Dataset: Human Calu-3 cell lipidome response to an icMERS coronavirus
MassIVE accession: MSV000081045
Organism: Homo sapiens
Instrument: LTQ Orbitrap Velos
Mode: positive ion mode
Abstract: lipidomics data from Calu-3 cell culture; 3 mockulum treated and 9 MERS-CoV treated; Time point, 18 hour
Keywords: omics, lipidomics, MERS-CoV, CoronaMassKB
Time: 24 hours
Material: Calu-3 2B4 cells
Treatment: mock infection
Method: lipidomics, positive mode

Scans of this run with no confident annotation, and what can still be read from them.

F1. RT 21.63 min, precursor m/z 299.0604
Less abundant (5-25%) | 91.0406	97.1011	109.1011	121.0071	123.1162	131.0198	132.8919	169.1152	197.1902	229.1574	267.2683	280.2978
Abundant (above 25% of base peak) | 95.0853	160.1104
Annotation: Small ions: 97.1011 C7H13+, 95.0853 C7H11+.

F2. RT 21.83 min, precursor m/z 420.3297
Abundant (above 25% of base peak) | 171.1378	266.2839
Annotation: Best ion formula, uncertain: C22H46NO6+. Estimated probability 0.65.
Peak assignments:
171.1378 C10H19O2+
266.2839 C18H36N+

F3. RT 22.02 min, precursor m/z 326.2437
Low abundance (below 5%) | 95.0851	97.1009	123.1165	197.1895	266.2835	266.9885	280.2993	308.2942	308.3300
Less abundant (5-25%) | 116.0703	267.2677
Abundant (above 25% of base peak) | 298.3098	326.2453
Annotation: Best ion formula, uncertain: C20H33NNaO+. Another ion of the same compound would help confirm this. Much of the strong signal is not assigned to this ion.

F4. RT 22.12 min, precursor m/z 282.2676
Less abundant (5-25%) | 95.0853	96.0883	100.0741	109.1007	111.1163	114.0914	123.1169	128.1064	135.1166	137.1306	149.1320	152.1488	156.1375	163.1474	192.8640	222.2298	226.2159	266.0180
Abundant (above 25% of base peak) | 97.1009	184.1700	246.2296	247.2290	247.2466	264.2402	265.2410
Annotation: No annotation.

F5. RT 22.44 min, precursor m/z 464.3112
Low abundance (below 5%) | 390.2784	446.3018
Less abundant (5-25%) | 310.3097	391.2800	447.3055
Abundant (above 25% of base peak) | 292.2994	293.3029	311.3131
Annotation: Composition C23H47NO6P+; not identified further.

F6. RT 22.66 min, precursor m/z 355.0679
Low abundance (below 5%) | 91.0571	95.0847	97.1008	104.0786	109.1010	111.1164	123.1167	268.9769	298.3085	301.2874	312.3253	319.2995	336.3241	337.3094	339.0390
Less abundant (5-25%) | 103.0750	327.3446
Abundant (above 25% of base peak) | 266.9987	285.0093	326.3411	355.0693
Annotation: Likely siloxane background ion. Estimated probability 0.95.

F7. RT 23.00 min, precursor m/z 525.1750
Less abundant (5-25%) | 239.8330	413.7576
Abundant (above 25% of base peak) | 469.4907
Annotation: Best ion formula, uncertain: C25H35O8P2+. A better scan would help confirm this. Much of the strong signal is not assigned to this ion.

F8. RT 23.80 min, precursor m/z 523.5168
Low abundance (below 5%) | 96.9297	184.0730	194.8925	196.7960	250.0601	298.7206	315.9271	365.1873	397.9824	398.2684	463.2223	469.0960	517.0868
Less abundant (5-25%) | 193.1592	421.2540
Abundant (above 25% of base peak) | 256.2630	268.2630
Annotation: [M+H]+ of C33H66N2O2; a weak lead is N-[(hexadecanoylamino)methyl]hexadecanamide, CCCCCCCCCCCCCCCC(=O)NCNC(=O)CCCCCCCCCCCCCCC or something close to it. A better scan would help confirm this. Estimated probability 0.54.
Peak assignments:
193.1592 C13H21O+
256.2630 C16H34NO+
268.2630 C17H34NO+
Ranked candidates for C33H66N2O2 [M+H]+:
54% N-[(hexadecanoylamino)methyl]hexadecanamide, CCCCCCCCCCCCCCCC(=O)NCNC(=O)CCCCCCCCCCCCCCC
46% not listed

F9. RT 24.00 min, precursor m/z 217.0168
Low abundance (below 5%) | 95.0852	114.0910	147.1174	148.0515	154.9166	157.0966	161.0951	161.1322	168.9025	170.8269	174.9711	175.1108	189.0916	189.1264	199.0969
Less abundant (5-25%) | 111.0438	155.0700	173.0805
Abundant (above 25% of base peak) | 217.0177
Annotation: Small ions: 111.0438 C6H7O2+.

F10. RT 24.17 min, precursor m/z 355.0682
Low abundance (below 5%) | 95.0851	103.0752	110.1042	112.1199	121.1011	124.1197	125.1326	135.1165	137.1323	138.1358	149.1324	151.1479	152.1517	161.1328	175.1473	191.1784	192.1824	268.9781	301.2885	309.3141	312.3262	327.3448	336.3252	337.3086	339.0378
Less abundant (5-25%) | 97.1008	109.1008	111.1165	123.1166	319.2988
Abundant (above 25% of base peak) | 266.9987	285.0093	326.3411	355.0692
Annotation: Likely siloxane background ion. Estimated probability 0.95.

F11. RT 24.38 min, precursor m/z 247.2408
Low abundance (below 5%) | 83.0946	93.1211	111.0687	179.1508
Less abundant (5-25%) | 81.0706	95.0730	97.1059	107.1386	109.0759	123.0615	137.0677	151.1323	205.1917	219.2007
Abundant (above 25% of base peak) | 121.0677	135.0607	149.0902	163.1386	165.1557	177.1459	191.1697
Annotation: Composition C18H31+; not identified further. A better scan would help confirm this. Much of the strong signal is not assigned to this ion.

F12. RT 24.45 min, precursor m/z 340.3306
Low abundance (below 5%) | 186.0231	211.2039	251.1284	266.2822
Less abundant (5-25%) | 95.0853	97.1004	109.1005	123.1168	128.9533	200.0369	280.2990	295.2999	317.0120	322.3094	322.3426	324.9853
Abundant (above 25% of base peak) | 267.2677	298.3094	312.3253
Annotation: Ranked ion formulas (unconfirmed): C20H42N3O+ 0.76. If right, neutral C20H41N3O, [M+H]+. Assuming C20H42N3O+: peaks explained: 298.3094 C19H40NO+, 280.2990 C19H38N+, 267.2677 C18H35O+, 123.1168 C9H15+, 109.1005 C8H13+, 97.1004 C7H13+, 95.0853 C7H11+.

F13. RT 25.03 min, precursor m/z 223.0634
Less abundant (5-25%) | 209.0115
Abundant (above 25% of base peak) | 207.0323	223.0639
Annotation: Likely siloxane background ion. Estimated probability 0.95.

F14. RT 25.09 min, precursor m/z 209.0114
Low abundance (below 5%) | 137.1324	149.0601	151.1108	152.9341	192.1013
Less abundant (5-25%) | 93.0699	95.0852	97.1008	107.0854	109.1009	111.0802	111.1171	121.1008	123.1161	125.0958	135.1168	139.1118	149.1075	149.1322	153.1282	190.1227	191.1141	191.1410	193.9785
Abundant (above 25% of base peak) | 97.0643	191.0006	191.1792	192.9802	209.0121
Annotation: Losses from the precursor: H2O to 191.0006.

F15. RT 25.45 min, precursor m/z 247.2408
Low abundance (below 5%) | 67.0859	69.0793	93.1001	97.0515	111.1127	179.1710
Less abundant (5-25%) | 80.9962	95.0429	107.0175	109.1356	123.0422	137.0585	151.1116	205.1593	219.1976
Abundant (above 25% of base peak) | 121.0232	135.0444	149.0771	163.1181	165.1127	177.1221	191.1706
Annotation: Composition C18H31+; not identified further. A better scan would help confirm this. Much of the strong signal is not assigned to this ion.

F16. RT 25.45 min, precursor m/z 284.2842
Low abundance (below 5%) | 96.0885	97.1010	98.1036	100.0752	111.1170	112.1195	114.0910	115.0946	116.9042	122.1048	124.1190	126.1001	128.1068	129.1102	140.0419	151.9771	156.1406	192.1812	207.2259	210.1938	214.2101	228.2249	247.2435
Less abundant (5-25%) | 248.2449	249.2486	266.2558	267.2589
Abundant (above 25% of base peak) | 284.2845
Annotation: Losses from the precursor: NH3 to 267.2589, H2O + NH3 to 249.2486.
